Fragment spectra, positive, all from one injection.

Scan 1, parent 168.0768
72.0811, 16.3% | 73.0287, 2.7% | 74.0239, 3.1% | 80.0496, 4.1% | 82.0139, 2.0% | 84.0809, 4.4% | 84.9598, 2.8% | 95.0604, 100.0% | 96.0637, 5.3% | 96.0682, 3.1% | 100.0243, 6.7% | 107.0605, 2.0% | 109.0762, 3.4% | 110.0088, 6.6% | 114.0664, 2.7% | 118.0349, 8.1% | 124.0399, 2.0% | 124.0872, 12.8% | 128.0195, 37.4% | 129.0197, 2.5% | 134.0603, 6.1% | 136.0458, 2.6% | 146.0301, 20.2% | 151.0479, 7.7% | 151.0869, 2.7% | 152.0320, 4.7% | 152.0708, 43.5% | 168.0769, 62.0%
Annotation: Likely Spinacine, O=C(O)C1Cc2[nH]cnc2CN1 (C7H9N3O2, [M+H]+). It comes off at 14 s.
Possible structures for C7H9N3O2 [M+H]+ (probability): Spinacine, O=C(O)C1Cc2[nH]cnc2CN1 0.83; none of these 0.17
Assigned peaks: 72.0811 C4H10N+ (C3N2O2 lost); 80.0496 C5H6N+ (C2H4N2O2 lost); 84.0809 C5H10N+ (C2N2O2 lost); 95.0604 C5H7N2+ (C2H3NO2 lost); 124.0872 C6H10N3+ (CO2 lost); 168.0769 C7H10N3O2+ (precursor)

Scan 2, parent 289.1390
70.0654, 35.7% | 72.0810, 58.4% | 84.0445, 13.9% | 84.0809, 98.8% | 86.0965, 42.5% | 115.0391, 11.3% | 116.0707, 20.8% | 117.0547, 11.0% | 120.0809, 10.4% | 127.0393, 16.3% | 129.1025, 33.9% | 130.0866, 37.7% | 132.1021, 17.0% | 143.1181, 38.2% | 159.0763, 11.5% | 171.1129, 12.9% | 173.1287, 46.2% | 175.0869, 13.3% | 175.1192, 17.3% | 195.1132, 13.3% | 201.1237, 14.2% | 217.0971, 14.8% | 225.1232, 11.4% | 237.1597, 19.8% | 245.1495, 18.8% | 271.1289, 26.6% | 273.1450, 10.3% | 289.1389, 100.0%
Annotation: Best ion formula, uncertain: C12H21N2O6+. A better scan would help confirm this. It comes off at 21 s.
Possible structures for C12H20N2O6 [M+H]+ (probability): 4-[6-(2,3,4-trihydroxybutyl)pyrazin-2-yl]butane-1,2,3-triol, OCC(O)C(O)Cc1cncc(CC(O)C(O)CO)n1 0.06; 4-[5-(2,3,4-trihydroxybutyl)pyrazin-2-yl]butane-1,2,3-triol, OCC(O)C(O)Cc1cnc(CC(O)C(O)CO)cn1 (in silico) 0.05; 1-[5-(3,4-dihydroxybutyl)pyrazin-2-yl]butane-1,2,3,4-tetrol, OCC(O)CCc1cnc(C(O)C(O)C(O)CO)cn1 0.03; none of these 0.86
Assigned peaks: 70.0654 C4H8N+; 72.0810 C4H10N+; 84.0445 C4H6NO+; 84.0809 C5H10N+; 86.0965 C5H12N+; 115.0391 C5H7O3+; 116.0707 C5H10NO2+; 117.0547 C5H9O3+; 120.0809 C8H10N+; 127.0393 C6H7O3+; 129.1025 C6H13N2O+; 130.0866 C6H12NO2+; 132.1021 C6H14NO2+; 143.1181 C7H15N2O+; 159.0763 C6H11N2O3+; 171.1129 C8H15N2O2+; 173.1287 C8H17N2O2+; 175.0869 C10H11N2O+; 195.1132 C10H15N2O2+ (C2H6O4 lost); 201.1237 C9H17N2O3+ (C3H4O3 lost); 217.0971 C12H13N2O2+ (H8O4 lost); 225.1232 C11H17N2O3+ (CH2O2 + H2O lost); 245.1495 C11H21N2O4+ (CO2 lost); 271.1289 C12H19N2O5+ (H2O lost); 289.1389 C12H21N2O6+ (precursor)

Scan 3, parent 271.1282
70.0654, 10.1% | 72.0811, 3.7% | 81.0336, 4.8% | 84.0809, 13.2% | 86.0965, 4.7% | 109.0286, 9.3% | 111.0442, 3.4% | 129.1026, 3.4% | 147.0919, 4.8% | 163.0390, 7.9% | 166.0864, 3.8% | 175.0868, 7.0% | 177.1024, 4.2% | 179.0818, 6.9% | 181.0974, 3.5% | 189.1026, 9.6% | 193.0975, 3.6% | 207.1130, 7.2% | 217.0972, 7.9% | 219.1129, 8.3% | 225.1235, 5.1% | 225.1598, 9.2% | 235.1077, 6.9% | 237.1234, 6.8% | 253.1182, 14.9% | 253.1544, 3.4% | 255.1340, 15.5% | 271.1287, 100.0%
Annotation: Best ion formula, uncertain: C12H19N2O5+. This spectrum alone may not be enough to confirm it. It comes off at 23 s.
Assigned peaks: 70.0654 C4H8N+; 72.0811 C4H10N+; 81.0336 C5H5O+; 84.0809 C5H10N+; 86.0965 C5H12N+; 109.0286 C6H5O2+; 111.0442 C6H7O2+; 129.1026 C6H13N2O+; 147.0919 C9H11N2+; 163.0390 C9H7O3+; 166.0864 C9H12NO2+; 175.0868 C10H11N2O+ (C2H8O4 lost); 177.1024 C10H13N2O+ (C2H6O4 lost); 179.0818 C9H11N2O2+ (C3H8O3 lost); 181.0974 C9H13N2O2+ (C3H6O3 lost); 189.1026 C11H13N2O+ (CH6O4 lost); 193.0975 C10H13N2O2+ (C2H6O3 lost); 207.1130 C11H15N2O2+ (CH2O2 + H2O lost); 217.0972 C12H13N2O2+ (3 H2O lost); 225.1235 C11H17N2O3+ (CH2O2 lost); 235.1077 C12H15N2O3+ (2 H2O lost); 253.1182 C12H17N2O4+ (H2O lost); 271.1287 C12H19N2O5+ (precursor)

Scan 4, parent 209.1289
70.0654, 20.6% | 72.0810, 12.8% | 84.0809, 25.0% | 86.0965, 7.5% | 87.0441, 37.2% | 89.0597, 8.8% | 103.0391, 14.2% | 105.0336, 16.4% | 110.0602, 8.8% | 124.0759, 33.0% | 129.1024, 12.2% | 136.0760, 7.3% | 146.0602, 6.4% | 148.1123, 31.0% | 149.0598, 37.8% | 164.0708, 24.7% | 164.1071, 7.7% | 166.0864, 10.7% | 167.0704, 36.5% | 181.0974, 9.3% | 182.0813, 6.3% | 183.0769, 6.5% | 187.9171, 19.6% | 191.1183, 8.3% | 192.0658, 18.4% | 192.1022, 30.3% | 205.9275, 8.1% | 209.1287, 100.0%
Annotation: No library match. No formula scored well. Mass differences fit NH3 to 192.1022, H2O to 191.1183, C2H4 to 181.0974, C2H7N to 164.0708. By mass alone: 164.1071 C10H14NO+, 148.1123 C10H14N+, 136.0760 C8H10NO+, 129.1024 C6H13N2O+, 124.0759 C7H10NO+, 110.0602 C6H8NO+, 89.0597 C4H9O2+, 87.0441 C4H7O2+, 86.0965 C5H12N+, 84.0809 C5H10N+, 72.0810 C4H10N+, 70.0654 C4H8N+. Possible markers: 136.0760 (tyrosine immonium), 89.0597 (polyethylene glycol unit), 86.0965 (leucine or isoleucine immonium). It comes off at 38 s.

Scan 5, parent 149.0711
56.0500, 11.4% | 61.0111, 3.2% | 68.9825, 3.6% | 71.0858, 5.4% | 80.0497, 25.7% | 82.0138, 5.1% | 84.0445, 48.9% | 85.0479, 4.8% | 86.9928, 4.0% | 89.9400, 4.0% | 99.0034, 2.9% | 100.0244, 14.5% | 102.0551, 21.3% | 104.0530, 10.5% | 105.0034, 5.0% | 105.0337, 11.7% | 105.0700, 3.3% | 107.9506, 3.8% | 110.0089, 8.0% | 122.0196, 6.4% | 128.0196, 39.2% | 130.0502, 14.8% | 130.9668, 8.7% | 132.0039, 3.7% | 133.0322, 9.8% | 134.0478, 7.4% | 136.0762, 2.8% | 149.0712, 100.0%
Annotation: Best ion formula, uncertain: C8H9N2O+. This spectrum alone may not be enough to confirm it. It comes off at 46 s.

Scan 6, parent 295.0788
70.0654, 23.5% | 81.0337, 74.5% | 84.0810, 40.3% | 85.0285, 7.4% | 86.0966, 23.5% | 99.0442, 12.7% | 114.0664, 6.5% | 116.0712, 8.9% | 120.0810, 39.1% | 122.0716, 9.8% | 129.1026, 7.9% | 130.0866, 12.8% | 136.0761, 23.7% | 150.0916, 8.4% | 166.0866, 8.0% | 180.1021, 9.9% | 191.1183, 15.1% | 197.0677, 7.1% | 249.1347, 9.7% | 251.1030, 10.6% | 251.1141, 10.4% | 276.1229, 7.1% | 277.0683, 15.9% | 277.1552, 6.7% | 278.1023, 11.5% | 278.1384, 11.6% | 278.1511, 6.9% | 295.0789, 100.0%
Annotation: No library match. Ranked ion formulas (unconfirmed): C10H19N2O4S2+ (72% of fragment height); C10H11N6O5+ (54% of fragment height). Mass differences fit H2O to 277.0683. By mass alone: 136.0761 C8H10NO+, 130.0866 C6H12NO2+, 129.1026 C6H13N2O+, 122.0716 C6H8N3+, 120.0810 C8H10N+, 116.0712 C5H10NO2+, 114.0664 C4H8N3O+, 99.0442 C5H7O2+, 86.0966 C5H12N+, 85.0285 C4H5O2+, 84.0810 C5H10N+, 81.0337 C5H5O+, 70.0654 C4H8N+. Possible markers: 136.0761 (tyrosine immonium), 120.0810 (phenylalanine immonium), 86.0966 (leucine or isoleucine immonium). It comes off at 52 s.

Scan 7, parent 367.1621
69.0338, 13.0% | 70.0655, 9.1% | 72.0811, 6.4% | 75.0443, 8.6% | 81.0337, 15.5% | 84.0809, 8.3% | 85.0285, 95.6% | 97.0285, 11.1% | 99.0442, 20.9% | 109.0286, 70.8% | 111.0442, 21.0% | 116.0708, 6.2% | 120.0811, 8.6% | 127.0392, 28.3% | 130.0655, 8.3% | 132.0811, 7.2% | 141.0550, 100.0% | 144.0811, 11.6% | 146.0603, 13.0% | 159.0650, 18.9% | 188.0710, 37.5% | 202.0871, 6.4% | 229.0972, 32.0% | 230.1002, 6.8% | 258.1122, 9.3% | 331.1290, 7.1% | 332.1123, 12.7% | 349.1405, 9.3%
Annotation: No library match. No formula scored well. By mass alone: 144.0811 C10H10N+, 141.0550 C7H9O3+, 132.0811 C9H10N+, 130.0655 C9H8N+, 127.0392 C6H7O3+, 120.0811 C8H10N+, 116.0708 C5H10NO2+, 111.0442 C6H7O2+, 109.0286 C6H5O2+, 99.0442 C5H7O2+, 97.0285 C5H5O2+, 85.0285 C4H5O2+, 84.0809 C5H10N+, 81.0337 C5H5O+, 75.0443 C3H7O2+, 72.0811 C4H10N+, 70.0655 C4H8N+, 69.0338 C4H5O+. It comes off at 59 s.

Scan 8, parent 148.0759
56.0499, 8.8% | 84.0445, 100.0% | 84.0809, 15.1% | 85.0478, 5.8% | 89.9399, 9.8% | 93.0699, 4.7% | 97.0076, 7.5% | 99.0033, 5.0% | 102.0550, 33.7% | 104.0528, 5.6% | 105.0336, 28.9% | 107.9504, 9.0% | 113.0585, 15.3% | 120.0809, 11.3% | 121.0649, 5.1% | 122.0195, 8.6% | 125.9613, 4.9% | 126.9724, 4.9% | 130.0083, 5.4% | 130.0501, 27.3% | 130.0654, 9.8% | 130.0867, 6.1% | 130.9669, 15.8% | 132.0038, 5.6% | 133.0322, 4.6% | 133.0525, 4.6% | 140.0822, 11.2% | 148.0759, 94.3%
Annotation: C9H10NO+; most likely C9H9NO as [M+H]+. No structure assigned. It comes off at 65 s.
Possible structures for C9H9NO [M+H]+ (probability): 3-methyl-2-oxindole, CC1C(O)=Nc2ccccc21 0.13; none of these 0.87
Assigned peaks: 56.0499 C3H6N+ (C6H4O lost); 84.0445 C4H6NO+ (C5H4 lost); 93.0699 C7H9+ (C2HNO lost); 105.0336 C7H5O+ (C2H5N lost); 120.0809 C8H10N+ (CO lost); 121.0649 C8H9O+ (HCN lost); 130.0654 C9H8N+ (H2O lost); 148.0759 C9H10NO+ (precursor)

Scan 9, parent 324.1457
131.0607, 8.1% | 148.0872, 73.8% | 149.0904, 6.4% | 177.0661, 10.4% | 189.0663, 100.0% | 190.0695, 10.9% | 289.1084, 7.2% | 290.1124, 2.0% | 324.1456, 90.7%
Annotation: [M+H]+ of C17H17N5O2; a weak lead is Cn1c(CNc2ccc(C(=N)N)cc2)nc2cc(C(=O)O)ccc21 or something close to it. Class: Benzimidazoles. It comes off at 69 s.
Possible structures for C17H17N5O2 [M+H]+ (probability): Cn1c(CNc2ccc(C(=N)N)cc2)nc2cc(C(=O)O)ccc21 0.37; none of these 0.63
Assigned peaks: 131.0607 C8H7N2+; 148.0872 C8H10N3+; 177.0661 C9H9N2O2+; 189.0663 C10H9N2O2+; 289.1084 C17H13N4O+ (H2O + NH3 lost); 324.1456 C17H18N5O2+ (precursor)

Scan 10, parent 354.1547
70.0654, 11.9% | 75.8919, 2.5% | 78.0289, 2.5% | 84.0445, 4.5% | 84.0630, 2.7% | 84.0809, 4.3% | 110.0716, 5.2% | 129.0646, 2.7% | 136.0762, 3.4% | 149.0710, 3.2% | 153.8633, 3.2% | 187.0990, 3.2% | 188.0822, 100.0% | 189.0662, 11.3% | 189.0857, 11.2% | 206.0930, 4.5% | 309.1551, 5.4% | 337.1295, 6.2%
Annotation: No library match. No formula scored well. By mass alone: 110.0716 C5H8N3+, 70.0654 C4H8N+. It comes off at 90 s.

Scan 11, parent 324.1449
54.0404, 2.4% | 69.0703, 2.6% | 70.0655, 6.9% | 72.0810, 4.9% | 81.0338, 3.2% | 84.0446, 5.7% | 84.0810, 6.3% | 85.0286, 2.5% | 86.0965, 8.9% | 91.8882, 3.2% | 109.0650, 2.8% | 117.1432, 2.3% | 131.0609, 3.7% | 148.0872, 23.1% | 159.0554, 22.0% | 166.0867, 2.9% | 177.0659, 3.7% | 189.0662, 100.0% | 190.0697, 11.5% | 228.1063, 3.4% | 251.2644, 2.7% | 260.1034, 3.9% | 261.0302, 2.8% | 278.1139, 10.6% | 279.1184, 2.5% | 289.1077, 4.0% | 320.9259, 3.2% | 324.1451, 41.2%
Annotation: [M+H]+ of C17H17N5O2; a weak lead is Cn1c(CNc2ccc(C(=N)N)cc2)nc2cc(C(=O)O)ccc21 or something close to it. It comes off at 109 s.
Possible structures for C17H17N5O2 [M+H]+ (probability): Cn1c(CNc2ccc(C(=N)N)cc2)nc2cc(C(=O)O)ccc21 0.31; none of these 0.69
Assigned peaks: 70.0655 C4H8N+; 72.0810 C4H10N+; 84.0446 C4H6NO+; 84.0810 C5H10N+; 86.0965 C5H12N+; 148.0872 C8H10N3+; 159.0554 C9H7N2O+; 189.0662 C10H9N2O2+; 324.1451 C17H18N5O2+ (precursor)

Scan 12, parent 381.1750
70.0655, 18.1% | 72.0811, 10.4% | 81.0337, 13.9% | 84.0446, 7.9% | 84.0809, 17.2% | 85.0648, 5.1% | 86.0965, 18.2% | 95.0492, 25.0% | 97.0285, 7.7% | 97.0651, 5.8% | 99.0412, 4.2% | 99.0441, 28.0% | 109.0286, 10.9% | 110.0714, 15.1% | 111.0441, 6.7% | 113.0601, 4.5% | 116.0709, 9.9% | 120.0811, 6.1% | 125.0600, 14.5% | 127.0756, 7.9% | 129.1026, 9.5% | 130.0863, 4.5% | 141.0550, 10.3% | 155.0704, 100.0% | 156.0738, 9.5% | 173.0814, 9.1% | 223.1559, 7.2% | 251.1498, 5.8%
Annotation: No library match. No formula scored well. By mass alone: 173.0814 C8H13O4+, 155.0704 C8H11O3+, 141.0550 C7H9O3+, 129.1026 C6H13N2O+, 127.0756 C7H11O2+, 125.0600 C7H9O2+, 120.0811 C8H10N+, 116.0709 C5H10NO2+, 111.0441 C6H7O2+, 110.0714 C5H8N3+, 109.0286 C6H5O2+, 99.0441 C5H7O2+, 97.0651 C6H9O+, 97.0285 C5H5O2+, 95.0492 C6H7O+, 86.0965 C5H12N+, 85.0648 C5H9O+, 84.0809 C5H10N+, 84.0446 C4H6NO+, 81.0337 C5H5O+, 72.0811 C4H10N+, 70.0655 C4H8N+. Possible markers: 110.0714 (histidine immonium), 86.0965 (leucine or isoleucine immonium), 84.0809 (lysine or pipecolate immonium). It comes off at 115 s.

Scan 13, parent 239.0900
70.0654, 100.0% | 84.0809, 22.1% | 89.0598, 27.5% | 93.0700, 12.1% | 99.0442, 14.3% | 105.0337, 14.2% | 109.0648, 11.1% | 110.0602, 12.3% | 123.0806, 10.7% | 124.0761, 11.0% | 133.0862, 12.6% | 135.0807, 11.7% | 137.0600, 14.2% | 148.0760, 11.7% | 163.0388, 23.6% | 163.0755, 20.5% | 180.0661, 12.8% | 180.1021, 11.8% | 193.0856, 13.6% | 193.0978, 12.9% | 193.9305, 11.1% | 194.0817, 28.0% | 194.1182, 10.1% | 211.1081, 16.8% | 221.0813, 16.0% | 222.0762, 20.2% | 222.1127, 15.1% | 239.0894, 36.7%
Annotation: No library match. Ranked ion formulas (unconfirmed): C6H16N4O4P+ (68% of fragment height). Mass differences fit CH2O2 to 193.0856. By mass alone: 137.0600 C8H9O2+, 135.0807 C9H11O+, 133.0862 C6H13O3+, 123.0806 C8H11O+, 110.0602 C6H8NO+, 109.0648 C7H9O+, 99.0442 C5H7O2+, 93.0700 C7H9+, 89.0598 C4H9O2+, 84.0809 C5H10N+, 70.0654 C4H8N+. Possible markers: 89.0598 (polyethylene glycol unit), 84.0809 (lysine or pipecolate immonium), 70.0654 (proline immonium). It comes off at 115 s.

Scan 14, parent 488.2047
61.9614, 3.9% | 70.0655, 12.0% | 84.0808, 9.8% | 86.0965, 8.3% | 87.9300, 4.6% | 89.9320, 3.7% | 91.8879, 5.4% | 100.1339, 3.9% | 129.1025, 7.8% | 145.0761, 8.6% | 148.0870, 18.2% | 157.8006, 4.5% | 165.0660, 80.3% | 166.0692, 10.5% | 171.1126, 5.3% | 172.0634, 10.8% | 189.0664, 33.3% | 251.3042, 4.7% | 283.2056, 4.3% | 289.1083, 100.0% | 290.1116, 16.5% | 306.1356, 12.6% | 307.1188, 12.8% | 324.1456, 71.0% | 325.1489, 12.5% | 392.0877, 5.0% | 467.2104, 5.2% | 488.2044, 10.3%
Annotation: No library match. No formula scored well. By mass alone: 171.1126 C8H15N2O2+, 148.0870 C8H10N3+, 145.0761 C9H9N2+, 129.1025 C6H13N2O+, 86.0965 C5H12N+, 84.0808 C5H10N+, 70.0655 C4H8N+. It comes off at 116 s.

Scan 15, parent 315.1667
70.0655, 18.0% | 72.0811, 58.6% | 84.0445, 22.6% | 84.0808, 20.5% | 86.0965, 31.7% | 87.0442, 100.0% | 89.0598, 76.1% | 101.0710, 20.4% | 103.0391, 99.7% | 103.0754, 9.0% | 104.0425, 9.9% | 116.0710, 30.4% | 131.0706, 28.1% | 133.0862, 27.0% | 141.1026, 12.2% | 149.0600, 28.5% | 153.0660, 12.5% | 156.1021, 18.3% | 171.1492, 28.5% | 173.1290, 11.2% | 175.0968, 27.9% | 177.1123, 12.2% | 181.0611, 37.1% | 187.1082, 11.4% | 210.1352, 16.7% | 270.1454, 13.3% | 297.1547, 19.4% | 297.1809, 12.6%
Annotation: Best ion formula, uncertain: C13H23N4O5+. It comes off at 117 s.
Assigned peaks: 70.0655 C4H8N+; 72.0811 C4H10N+; 84.0445 C4H6NO+; 84.0808 C5H10N+; 86.0965 C5H12N+; 87.0442 C4H7O2+; 89.0598 C4H9O2+; 101.0710 C4H9N2O+; 103.0391 C4H7O3+; 103.0754 C5H11O2+; 116.0710 C5H10NO2+; 131.0706 C6H11O3+; 133.0862 C6H13O3+; 141.1026 C7H13N2O+; 149.0600 C9H9O2+; 153.0660 C7H9N2O2+; 156.1021 C8H14NO2+; 171.1492 C9H19N2O+; 173.1290 C8H17N2O2+; 175.0968 C8H15O4+; 177.1123 C8H17O4+; 181.0611 C8H9N2O3+; 187.1082 C8H15N2O3+; 270.1454 C12H20N3O4+ (CH3NO lost)

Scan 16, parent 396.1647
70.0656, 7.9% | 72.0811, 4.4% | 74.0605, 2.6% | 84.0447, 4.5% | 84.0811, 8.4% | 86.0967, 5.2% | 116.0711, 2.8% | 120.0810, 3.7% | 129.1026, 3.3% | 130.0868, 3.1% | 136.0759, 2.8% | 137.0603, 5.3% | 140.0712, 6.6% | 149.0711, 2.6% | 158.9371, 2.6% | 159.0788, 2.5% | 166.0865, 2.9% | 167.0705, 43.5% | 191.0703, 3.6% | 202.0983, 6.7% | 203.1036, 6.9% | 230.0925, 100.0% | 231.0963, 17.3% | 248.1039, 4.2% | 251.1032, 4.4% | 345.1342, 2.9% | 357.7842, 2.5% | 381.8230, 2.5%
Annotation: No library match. No formula scored well. By mass alone: 167.0705 C9H11O3+, 140.0712 C7H10NO2+, 137.0603 C8H9O2+, 86.0967 C5H12N+, 84.0811 C5H10N+, 70.0656 C4H8N+. It comes off at 117 s.

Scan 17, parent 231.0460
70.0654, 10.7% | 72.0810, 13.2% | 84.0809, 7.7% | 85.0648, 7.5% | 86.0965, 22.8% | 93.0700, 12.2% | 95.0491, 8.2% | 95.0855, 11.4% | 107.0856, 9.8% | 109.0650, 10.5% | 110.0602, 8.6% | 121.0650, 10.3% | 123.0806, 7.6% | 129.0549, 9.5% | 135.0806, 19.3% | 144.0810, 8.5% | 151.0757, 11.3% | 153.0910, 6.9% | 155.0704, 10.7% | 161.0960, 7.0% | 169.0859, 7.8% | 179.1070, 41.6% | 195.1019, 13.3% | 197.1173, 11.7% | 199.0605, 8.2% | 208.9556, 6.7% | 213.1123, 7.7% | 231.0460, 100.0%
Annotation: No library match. No formula scored well. By mass alone: 129.0549 C6H9O3+, 93.0700 C7H9+. It comes off at 117 s.

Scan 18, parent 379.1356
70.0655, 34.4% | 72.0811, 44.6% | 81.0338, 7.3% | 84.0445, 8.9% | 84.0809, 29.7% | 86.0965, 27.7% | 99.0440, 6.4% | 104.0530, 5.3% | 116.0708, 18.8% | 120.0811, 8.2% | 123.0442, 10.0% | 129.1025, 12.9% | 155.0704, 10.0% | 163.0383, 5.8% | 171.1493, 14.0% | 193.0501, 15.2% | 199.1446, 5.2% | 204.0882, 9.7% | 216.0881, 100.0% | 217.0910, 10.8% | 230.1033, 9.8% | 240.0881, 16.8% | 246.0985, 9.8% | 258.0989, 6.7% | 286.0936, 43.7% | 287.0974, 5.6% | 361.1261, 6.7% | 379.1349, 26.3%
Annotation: C15H19N6O6+; most likely C15H18N6O6 as [M+H]+. No structure assigned. A better scan would help confirm this. It comes off at 121 s.
Possible structures for C15H18N6O6 [M+H]+ (probability): COC(=O)NC(C(=O)O)C(O)Cc1c(C)nc2n(C)c3nc[nH]c3c(=O)n12 (in silico) 0.16; none of these 0.84
Assigned peaks: 70.0655 C4H8N+; 72.0811 C4H10N+; 81.0338 C5H5O+; 84.0445 C4H6NO+; 84.0809 C5H10N+; 86.0965 C5H12N+; 99.0440 C5H7O2+; 116.0708 C5H10NO2+; 120.0811 C8H10N+; 123.0442 C7H7O2+; 129.1025 C6H13N2O+; 155.0704 C8H11O3+; 163.0383 C9H7O3+; 204.0882 C9H10N5O+; 216.0881 C10H10N5O+; 240.0881 C12H10N5O+; 258.0989 C12H12N5O2+; 286.0936 C13H12N5O3+ (C2H7NO3 lost); 361.1261 C15H17N6O5+ (H2O lost); 379.1349 C15H19N6O6+ (precursor)

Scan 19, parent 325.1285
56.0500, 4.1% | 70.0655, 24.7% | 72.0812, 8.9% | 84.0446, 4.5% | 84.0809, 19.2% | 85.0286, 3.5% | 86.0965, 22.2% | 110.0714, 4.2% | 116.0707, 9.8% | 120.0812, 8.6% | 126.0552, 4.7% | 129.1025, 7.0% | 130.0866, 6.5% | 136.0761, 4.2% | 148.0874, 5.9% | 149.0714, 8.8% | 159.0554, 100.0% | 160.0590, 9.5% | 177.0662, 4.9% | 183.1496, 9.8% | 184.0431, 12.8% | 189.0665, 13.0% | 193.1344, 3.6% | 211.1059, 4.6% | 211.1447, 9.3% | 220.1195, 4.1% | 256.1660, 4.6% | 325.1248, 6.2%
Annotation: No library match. No formula scored well. By mass alone: 148.0874 C8H10N3+, 130.0866 C6H12NO2+, 129.1025 C6H13N2O+, 120.0812 C8H10N+, 116.0707 C5H10NO2+, 86.0965 C5H12N+, 84.0809 C5H10N+, 72.0812 C4H10N+, 70.0655 C4H8N+. Possible markers: 86.0965 (leucine or isoleucine immonium), 84.0809 (lysine or pipecolate immonium), 70.0655 (proline immonium). It comes off at 129 s.

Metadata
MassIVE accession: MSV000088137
